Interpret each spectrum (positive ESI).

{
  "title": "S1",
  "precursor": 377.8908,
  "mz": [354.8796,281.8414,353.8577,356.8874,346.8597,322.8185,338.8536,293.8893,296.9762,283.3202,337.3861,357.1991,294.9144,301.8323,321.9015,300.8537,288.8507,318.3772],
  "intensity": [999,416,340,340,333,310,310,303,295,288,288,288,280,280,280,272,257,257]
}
Likely inorganic or metal-containing ion. RT 775 s.

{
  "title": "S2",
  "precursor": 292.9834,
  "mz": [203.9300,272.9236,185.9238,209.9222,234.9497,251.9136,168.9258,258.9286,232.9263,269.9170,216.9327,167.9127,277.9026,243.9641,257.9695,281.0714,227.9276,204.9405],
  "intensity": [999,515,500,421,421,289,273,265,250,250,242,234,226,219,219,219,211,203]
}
Likely inorganic or metal-containing ion. RT 775 s.

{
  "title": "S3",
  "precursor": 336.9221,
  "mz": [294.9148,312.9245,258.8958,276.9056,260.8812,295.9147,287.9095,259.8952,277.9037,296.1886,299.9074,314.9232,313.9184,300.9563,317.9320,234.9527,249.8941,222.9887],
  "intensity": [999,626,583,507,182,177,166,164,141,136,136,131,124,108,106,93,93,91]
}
Likely inorganic or metal-containing ion. RT 782 s.

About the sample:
Organism or sample type: Cyanobacteria
Acquired on: microTOF LC
Preparation in this study: Crude extracts and 75% and 100% MeOH fractions after C8 chromatography; analysed by LC-MS on a microTOF LC instrument.
This injection: material: culture extract; setting: freshwater; method: microTOF LC
Study: Freshwater Cyanobacteria Crudes and Fractions University of Hawaii at Manoa
MassIVE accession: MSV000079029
